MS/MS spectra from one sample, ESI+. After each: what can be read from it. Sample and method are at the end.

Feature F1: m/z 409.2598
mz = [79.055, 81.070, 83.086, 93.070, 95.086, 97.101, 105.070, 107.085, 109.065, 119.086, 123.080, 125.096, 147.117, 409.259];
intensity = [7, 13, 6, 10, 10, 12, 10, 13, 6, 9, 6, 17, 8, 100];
annotation = ["C6H7+", "C6H9+", "C6H11+", "C7H9+", "C7H11+", "C7H13+", "C8H9+", "C8H11+", "C7H9O+", "C9H11+", "C8H11O+", "", "C11H15+", "C23H37O6+ precursor"]
What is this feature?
Likely formula C23H36O6 ([M+H]+, ion C23H37O6+). A better scan would help confirm this. Estimated probability 0.75. RT = 4.8 min

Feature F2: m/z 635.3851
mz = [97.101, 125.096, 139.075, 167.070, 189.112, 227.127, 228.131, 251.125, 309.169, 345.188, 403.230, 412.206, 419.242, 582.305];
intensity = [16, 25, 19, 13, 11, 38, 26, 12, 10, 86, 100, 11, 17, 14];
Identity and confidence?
Low-mass fragments fit 97.101 C7H13+. RT = 4.8 min

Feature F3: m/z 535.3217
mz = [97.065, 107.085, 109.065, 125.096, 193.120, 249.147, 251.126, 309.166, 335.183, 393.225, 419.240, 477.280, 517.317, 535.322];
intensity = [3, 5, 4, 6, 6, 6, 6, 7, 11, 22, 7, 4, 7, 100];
annotation = ["C6H9O+", "C8H11+", "C7H9O+", "", "C10H18NaO2+", "C13H22NaO3+", "C12H20NaO4+", "C15H26NaO5+", "C17H28NaO5+", "C20H34NaO6+", "C22H36NaO6+", "", "", "C28H48NaO8+ precursor"]
What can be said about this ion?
Tentative composition C28H48NaO8+. A better scan would help confirm this. Estimated probability 0.62. RT = 4.8 min

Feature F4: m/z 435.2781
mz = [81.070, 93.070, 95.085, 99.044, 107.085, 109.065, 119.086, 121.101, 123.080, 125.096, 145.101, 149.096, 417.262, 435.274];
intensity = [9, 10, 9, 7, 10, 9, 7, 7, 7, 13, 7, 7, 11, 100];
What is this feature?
Low-mass fragments fit 149.096 C10H13O+, 145.101 C11H13+, 123.080 C8H11O+, 121.101 C9H13+, 119.086 C9H11+, 109.065 C7H9O+, 107.085 C8H11+, 99.044 C5H7O2+, 95.085 C7H11+, 93.070 C7H9+, 81.070 C6H9+. RT = 4.8 min

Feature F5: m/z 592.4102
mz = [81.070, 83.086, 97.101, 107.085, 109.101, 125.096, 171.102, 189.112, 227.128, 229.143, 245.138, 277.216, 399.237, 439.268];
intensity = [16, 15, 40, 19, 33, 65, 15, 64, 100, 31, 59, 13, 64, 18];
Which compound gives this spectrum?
Low-mass fragments fit 171.102 C9H15O3+, 109.101 C8H13+, 107.085 C8H11+, 97.101 C7H13+, 83.086 C6H11+, 81.070 C6H9+. RT = 4.8 min

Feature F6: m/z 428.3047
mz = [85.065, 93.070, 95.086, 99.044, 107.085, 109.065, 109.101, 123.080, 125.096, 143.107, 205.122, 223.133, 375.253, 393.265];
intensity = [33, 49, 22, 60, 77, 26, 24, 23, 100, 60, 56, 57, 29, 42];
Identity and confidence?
Low-mass fragments fit 143.107 C8H15O2+, 123.080 C8H11O+, 109.101 C8H13+, 109.065 C7H9O+, 107.085 C8H11+, 99.044 C5H7O2+, 95.086 C7H11+, 93.070 C7H9+, 85.065 C5H9O+. RT = 4.8 min

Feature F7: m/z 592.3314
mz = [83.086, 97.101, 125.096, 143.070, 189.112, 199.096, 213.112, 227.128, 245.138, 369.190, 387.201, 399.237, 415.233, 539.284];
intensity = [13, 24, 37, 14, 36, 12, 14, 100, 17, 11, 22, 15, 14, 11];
annotation = ["C6H11+", "C7H13+", "", "C7H11O3+", "C9H17O4+", "C10H15O4+", "C11H17O4+", "C12H19O4+", "C12H21O5+", "C19H29O7+", "C19H31O8+", "C21H35O7+", "C21H35O8+", "C28H43O10+ (loss of 2 H2O + NH3)"]
What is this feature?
Tentative composition C28H50NO12+. RT = 4.9 min

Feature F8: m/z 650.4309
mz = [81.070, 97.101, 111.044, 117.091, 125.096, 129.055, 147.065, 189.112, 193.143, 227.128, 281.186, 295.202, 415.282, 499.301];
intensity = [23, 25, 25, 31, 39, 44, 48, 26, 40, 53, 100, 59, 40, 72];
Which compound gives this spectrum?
Low-mass fragments fit 129.055 C6H9O3+, 117.091 C6H13O2+, 111.044 C6H7O2+, 97.101 C7H13+, 81.070 C6H9+. RT = 4.9 min

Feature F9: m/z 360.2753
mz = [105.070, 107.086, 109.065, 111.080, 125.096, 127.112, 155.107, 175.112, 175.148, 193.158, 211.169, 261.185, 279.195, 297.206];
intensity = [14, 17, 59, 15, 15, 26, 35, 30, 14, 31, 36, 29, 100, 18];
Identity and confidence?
Ranked ion formulas (unconfirmed): C19H38NO5+, score 0.61. If C19H38NO5+: fragment formulas: 297.206 C17H29O4+, 279.195 C17H27O3+, 261.185 C17H25O2+, 211.169 C13H23O2+, 193.158 C13H21O+, 175.148 C13H19+, 175.112 C12H15O+, 155.107 C9H15O2+, 127.112 C8H15O+, 111.080 C7H11O+, 109.065 C7H9O+, 107.086 C8H11+, 105.070 C8H9+. RT = 4.9 min

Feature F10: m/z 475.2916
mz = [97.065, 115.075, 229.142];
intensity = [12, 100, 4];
annotation = ["C6H9O+", "C6H11O2+", "C12H21O4+"]
What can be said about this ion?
[M+H]+ of C24H42O9, probably CC1OC(OC2CCC(OC3CCC(OC4CCC(O)OC4C)OC3C)OC2C)CCC1O. Estimated probability 0.72. RT = 4.9 min.
Structure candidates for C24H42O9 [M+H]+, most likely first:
  CC1OC(OC2CCC(OC3CCC(OC4CCC(O)OC4C)OC3C)OC2C)CCC1O, p=0.72
  something else, p=0.28

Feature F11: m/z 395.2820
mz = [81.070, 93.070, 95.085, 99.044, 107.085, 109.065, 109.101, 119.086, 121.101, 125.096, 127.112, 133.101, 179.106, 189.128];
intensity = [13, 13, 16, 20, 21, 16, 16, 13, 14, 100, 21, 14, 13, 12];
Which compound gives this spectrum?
Ranked ion formulas (unconfirmed): C22H40N2O2P+, score 0.29. Low-mass fragments fit 133.101 C10H13+, 127.112 C8H15O+, 121.101 C9H13+, 119.086 C9H11+, 109.101 C8H13+, 109.065 C7H9O+, 107.085 C8H11+, 99.044 C5H7O2+, 95.085 C7H11+, 93.070 C7H9+, 81.070 C6H9+. RT = 4.9 min

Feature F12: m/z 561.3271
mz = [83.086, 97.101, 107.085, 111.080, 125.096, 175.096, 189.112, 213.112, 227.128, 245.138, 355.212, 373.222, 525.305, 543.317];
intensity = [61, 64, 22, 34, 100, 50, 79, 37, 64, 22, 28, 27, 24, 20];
annotation = ["C6H11+", "C7H13+", "C8H11+", "C7H11O+", "", "C8H15O4+", "C9H17O4+", "C11H17O4+", "C12H19O4+", "C12H21O5+", "C19H31O6+", "C19H33O7+", "C28H45O9+ (loss of 2 H2O)", "C28H47O10+ (loss of H2O)"]
Which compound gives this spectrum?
Tentative composition C28H49O11+. RT = 4.9 min

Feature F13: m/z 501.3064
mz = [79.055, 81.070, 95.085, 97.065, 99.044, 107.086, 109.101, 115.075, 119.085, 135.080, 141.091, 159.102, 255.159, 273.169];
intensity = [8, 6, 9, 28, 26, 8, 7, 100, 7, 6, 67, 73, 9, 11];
annotation = ["C6H7+", "C6H9+", "C7H11+", "C6H9O+", "C5H7O2+", "C8H11+", "C8H13+", "C6H11O2+", "C9H11+", "C9H11O+", "C8H13O2+", "C8H15O3+", "C14H23O4+", "C14H25O5+"]
Best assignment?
Tentative composition C26H45O9+. A better scan would help confirm this. Estimated probability 0.62. RT = 4.9 min

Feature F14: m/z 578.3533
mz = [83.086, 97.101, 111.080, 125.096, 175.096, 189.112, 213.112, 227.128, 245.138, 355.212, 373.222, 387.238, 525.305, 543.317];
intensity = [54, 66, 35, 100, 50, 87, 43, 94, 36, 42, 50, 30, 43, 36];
annotation = ["C6H11+", "C7H13+", "C7H11O+", "", "C8H15O4+", "C9H17O4+", "C11H17O4+", "C12H19O4+", "C12H21O5+", "C19H31O6+", "C19H33O7+", "C20H35O7+", "C28H45O9+ (loss of 2 H2O + NH3)", "C28H47O10+ (loss of H2O + NH3)"]
What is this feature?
Tentative composition C28H52NO11+. RT = 4.9 min

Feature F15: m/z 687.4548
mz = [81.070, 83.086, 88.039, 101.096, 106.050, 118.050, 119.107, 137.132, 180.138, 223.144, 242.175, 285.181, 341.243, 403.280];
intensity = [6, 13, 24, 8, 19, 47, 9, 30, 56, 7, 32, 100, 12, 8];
annotation = ["C6H9+", "C6H11+", "C3H6NO2+", "C6H13O+", "C3H8NO3+", "C4H8NO3+", "C6H15O2+", "C10H17+", "C11H18NO+", "C12H19N2O2+", "C13H24NO3+", "C14H25N2O4+", "C18H33N2O4+", "C20H39N2O6+"]
Which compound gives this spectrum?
Likely formula C34H62N4O10 ([M+H]+, ion C34H63N4O10+). Class: Carboxylic acids and derivatives. Estimated probability 0.82. RT = 4.9 min.
Structure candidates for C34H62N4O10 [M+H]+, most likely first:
  CC1(C)CC(NC(=O)OCCCCCCOC(=O)NC2CC(C)(C)CC(C)(CNC(=O)OCCO)C2)CC(C)(CNC(=O)OCCO)C1 (in silico), p=0.15
  CC1(C)CC(NC(=O)OCCO)CC(C)(CNC(=O)OCCCCCCOC(=O)NCC2(C)CC(NC(=O)OCCO)CC(C)(C)C2)C1 (in silico), p=0.03
  something else, p=0.82

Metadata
Source given for the study: Homo sapiens
Mass spectrometer: Q Exactive
Study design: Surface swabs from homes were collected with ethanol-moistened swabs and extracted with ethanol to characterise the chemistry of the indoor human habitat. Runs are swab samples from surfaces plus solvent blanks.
Material: surface swab
Extract: ethanol
Setting: house
Dataset: Homechem LCMS data
Repository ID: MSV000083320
